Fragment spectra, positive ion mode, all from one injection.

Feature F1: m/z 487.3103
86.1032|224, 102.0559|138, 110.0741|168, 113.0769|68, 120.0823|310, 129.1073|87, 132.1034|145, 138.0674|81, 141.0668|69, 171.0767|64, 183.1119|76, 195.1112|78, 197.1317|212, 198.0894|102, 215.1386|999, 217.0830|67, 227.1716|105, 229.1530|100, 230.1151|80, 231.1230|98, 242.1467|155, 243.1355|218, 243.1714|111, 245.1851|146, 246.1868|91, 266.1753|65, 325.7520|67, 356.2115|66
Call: C23H43N4O7+; most likely C23H42N4O7 as [M+H]+. No structure assigned. This scan alone may not settle the call. Retention time: 3.9 min.
Peak formulas, by exact mass: 102.0559 C4H8NO2+; 120.0823 C8H10N+; 132.1034 C6H14NO2+; 138.0674 C6H8N3O+; 141.0668 C6H9N2O2+; 171.0767 C7H11N2O3+; 183.1119 C9H15N2O2+; 197.1317 C15H17+; 215.1386 C10H19N2O3+; 217.0830 C8H13N2O5+; 230.1151 C9H16N3O4+; 243.1355 C11H19N2O4+; 243.1714 C12H23N2O3+; 245.1851 C12H25N2O3+; 246.1868 C16H24NO+; 266.1753 C15H24NO3+

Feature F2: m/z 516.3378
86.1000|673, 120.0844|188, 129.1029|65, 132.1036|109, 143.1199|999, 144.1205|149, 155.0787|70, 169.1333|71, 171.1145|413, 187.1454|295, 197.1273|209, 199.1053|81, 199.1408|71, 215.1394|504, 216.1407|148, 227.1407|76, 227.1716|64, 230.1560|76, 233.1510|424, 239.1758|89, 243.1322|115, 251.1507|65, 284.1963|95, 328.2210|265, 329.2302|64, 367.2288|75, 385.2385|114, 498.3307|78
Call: C24H46N5O7+; most likely C24H45N5O7 as [M+H]+. No structure assigned. Class: Carboxylic acids and derivatives. Retention time: 4.0 min.
Peak formulas, by exact mass: 129.1029 C6H13N2O+; 132.1036 C6H14NO2+; 169.1333 C9H17N2O+; 171.1145 C8H15N2O2+; 187.1454 C9H19N2O2+; 199.1053 C4H15N4O5+; 215.1394 C10H19N2O3+; 227.1407 C11H19N2O3+; 230.1560 C15H20NO+; 233.1510 C10H21N2O4+; 239.1758 C13H23N2O2+; 243.1322 C6H19N4O6+; 284.1963 C14H26N3O3+; 328.2210 C11H30N5O6+; 498.3307 C24H44N5O6+ loss of H2O

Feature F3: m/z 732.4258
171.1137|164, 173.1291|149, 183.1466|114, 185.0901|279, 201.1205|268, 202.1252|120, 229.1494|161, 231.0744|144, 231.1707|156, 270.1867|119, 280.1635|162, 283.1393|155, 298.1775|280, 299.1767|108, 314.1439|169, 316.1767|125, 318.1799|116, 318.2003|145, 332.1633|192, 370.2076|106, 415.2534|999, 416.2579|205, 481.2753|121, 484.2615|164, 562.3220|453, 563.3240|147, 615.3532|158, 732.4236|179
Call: C36H58N7O9+; most likely C36H57N7O9 as [M+H]+. No structure assigned. This scan alone may not settle the call. Retention time: 4.1 min.
Peak formulas, by exact mass: 171.1137 C8H15N2O2+; 173.1291 C8H17N2O2+; 231.1707 C11H23N2O3+; 270.1867 C18H24NO+; 280.1635 C9H22N5O5+; 299.1767 C18H23N2O2+; 732.4236 C36H58N7O9+ precursor

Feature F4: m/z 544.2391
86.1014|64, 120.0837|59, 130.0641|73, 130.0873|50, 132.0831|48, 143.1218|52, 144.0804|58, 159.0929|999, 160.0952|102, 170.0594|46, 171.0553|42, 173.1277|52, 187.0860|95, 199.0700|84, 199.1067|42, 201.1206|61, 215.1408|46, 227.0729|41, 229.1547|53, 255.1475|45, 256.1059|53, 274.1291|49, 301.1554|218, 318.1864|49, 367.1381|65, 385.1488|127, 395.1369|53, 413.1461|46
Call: C26H34N5O8+; most likely C26H33N5O8 as [M+H]+. No structure assigned. Retention time: 4.1 min.
Peak formulas, by exact mass: 130.0641 C9H8N+; 130.0873 C6H12NO2+; 144.0804 C10H10N+; 159.0929 C10H11N2+; 170.0594 C11H8NO+; 171.0553 C10H7N2O+; 215.1408 C10H19N2O3+; 229.1547 C11H21N2O3+; 256.1059 C9H14N5O4+; 301.1554 C17H21N2O3+; 318.1864 C22H24NO+; 413.1461 C20H21N4O6+

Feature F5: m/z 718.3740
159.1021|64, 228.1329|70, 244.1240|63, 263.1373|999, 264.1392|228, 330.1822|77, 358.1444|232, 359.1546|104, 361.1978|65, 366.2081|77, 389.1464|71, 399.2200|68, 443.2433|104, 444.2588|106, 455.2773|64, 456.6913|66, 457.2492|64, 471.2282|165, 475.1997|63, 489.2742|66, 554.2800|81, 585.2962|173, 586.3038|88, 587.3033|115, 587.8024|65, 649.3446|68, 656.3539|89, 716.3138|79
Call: C34H52N7O10+; most likely C34H51N7O10 as [M+H]+. No structure assigned. This scan alone may not settle the call. Retention time: 4.1 min.
Peak formulas, by exact mass: 159.1021 C8H15O3+; 244.1240 C5H18N5O6+; 330.1822 C18H24N3O3+; 471.2282 C24H31N4O6+; 475.1997 C25H31O9+; 649.3446 C32H49N4O10+ loss of C2H3N3

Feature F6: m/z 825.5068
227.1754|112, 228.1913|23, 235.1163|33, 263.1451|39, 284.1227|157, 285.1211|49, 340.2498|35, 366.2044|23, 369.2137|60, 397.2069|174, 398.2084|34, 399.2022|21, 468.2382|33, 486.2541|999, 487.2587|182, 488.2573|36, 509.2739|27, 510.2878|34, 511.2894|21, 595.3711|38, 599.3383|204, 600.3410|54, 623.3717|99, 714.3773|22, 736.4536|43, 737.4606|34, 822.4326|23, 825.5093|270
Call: Ion formula probably C39H69N8O11+. Retention time: 4.1 min.
Peak formulas, by exact mass: 227.1754 C12H23N2O2+; 736.4536 C37H62N5O10+ loss of C2H7N3O; 825.5093 C39H69N8O11+ precursor

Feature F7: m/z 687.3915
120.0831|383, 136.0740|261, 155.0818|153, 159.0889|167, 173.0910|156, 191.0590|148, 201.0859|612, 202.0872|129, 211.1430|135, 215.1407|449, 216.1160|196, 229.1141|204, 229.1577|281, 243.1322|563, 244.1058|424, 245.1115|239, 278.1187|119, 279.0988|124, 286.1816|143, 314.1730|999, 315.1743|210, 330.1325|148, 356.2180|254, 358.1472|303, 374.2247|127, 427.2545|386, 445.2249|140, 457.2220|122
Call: C31H55N6O11+; most likely C31H54N6O11 as [M+H]+. No structure assigned. This scan alone may not settle the call. Retention time: 4.0 min.
Peak formulas, by exact mass: 155.0818 C7H11N2O2+; 159.0889 C5H11N4O2+; 215.1407 C10H19N2O3+; 229.1141 C5H17N4O6+; 243.1322 C6H19N4O6+; 244.1058 C8H14N5O4+; 245.1115 C5H17N4O7+; 278.1187 C18H16NO2+; 286.1816 C18H24NO2+; 314.1730 C14H24N3O5+; 356.2180 C17H30N3O5+; 445.2249 C14H33N6O10+; 457.2220 C21H33N2O9+

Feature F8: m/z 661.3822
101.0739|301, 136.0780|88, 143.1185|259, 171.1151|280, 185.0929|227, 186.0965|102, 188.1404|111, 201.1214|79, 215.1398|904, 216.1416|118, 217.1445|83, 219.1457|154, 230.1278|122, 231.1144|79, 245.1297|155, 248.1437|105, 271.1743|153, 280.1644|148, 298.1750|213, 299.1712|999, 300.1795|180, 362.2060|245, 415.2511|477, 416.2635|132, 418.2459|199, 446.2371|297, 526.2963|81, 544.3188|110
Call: No confident formula. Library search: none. Retention time: 4.0 min.

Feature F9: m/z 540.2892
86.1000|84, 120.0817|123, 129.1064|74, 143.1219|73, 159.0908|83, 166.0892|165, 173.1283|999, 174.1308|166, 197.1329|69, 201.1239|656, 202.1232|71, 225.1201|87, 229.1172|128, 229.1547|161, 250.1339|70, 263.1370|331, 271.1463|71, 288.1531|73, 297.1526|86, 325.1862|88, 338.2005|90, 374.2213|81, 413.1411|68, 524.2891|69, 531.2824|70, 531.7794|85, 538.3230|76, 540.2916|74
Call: Small ions: 120.0817 C8H10N+. No confident formula. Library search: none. Retention time: 4.0 min.

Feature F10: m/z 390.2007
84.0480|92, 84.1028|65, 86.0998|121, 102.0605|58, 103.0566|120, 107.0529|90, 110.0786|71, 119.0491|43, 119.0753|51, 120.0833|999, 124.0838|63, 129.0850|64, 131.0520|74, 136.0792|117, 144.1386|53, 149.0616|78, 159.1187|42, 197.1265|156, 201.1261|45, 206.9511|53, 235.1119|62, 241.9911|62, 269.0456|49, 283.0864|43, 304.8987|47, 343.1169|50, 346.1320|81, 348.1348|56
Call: Ion formula probably C20H28N3O5+. This scan alone may not settle the call. Some main peaks are unassigned, so the spectrum may be mixed. Retention time: 4.1 min.

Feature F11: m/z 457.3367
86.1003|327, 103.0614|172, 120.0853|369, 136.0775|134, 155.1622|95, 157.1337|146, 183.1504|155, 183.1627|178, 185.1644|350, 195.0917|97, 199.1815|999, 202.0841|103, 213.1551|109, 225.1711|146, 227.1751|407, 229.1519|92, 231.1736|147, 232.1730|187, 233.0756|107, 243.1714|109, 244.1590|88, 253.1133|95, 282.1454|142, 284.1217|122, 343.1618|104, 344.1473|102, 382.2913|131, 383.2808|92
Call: Ion formula probably C23H45N4O5+. Retention time: 4.0 min.
Peak formulas, by exact mass: 157.1337 C8H17N2O+; 183.1504 C10H19N2O+; 185.1644 C10H21N2O+; 195.0917 C13H11N2+; 199.1815 C11H23N2O+; 225.1711 C11H21N4O+; 227.1751 C12H23N2O2+; 243.1714 C12H23N2O3+

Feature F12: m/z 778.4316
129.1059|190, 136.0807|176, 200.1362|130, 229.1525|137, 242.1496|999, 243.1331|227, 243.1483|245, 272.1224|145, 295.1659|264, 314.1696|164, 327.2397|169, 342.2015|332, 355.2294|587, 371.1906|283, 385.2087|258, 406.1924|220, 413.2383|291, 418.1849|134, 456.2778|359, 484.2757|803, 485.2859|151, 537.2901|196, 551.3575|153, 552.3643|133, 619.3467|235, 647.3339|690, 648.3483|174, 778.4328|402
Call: C37H60N7O11+; most likely C37H59N7O11 as [M+H]+. No structure assigned. Retention time: 4.1 min.
Peak formulas, by exact mass: 242.1496 C11H20N3O3+; 327.2397 C16H31N4O3+; 647.3339 C32H47N4O10+; 778.4328 C37H60N7O11+ precursor

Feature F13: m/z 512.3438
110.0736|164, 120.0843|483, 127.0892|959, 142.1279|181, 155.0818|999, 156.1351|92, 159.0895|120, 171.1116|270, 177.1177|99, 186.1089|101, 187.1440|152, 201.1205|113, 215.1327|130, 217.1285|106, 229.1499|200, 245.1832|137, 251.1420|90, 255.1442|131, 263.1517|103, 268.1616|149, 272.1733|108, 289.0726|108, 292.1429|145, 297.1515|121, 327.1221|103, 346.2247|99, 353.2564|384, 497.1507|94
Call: Ion formula probably C25H46N5O6+. This scan alone may not settle the call. Retention time: 4.0 min.
Peak formulas, by exact mass: 155.0818 C7H11N2O2+; 187.1440 C9H19N2O2+; 217.1285 C8H17N4O3+; 255.1442 C11H19N4O3+; 268.1616 C8H22N5O5+; 272.1733 C11H22N5O3+; 346.2247 C17H32NO6+; 353.2564 C18H33N4O3+

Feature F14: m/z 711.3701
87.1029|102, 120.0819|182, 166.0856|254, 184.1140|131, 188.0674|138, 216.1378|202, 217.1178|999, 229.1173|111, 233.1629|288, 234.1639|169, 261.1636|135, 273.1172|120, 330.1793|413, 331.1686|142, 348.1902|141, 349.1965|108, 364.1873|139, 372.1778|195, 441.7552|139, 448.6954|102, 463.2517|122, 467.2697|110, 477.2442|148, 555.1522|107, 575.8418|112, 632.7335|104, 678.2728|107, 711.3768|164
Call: C36H51N6O9+; most likely C36H50N6O9 as [M+H]+. No structure assigned. Class: Polypeptides. This scan alone may not settle the call. Retention time: 4.1 min.
Peak formulas, by exact mass: 120.0819 C8H10N+; 184.1140 C13H14N+; 188.0674 C6H10N3O4+; 216.1378 C14H18NO+; 217.1178 C9H17N2O4+; 261.1636 C20H21+; 364.1873 C18H26N3O5+; 711.3768 C36H51N6O9+ precursor

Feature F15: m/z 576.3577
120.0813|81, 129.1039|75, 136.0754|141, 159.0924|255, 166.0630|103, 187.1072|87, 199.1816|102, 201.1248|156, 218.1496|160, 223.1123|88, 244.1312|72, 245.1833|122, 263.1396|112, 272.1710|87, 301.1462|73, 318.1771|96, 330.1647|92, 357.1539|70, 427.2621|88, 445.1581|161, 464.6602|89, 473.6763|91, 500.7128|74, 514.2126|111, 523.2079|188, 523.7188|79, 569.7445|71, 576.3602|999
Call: Small ions: 129.1039 C6H13N2O+, 120.0813 C8H10N+. Often a marker: 120.0813 (phenylalanine immonium); isomers are possible. No confident formula. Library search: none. Retention time: 4.0 min.

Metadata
Organism or sample type: Homo sapiens
MS platform: maXis
Sample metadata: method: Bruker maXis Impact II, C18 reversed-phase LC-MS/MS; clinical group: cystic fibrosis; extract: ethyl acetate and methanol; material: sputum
Data set: Longitudinal CF Sputum Samples
Repository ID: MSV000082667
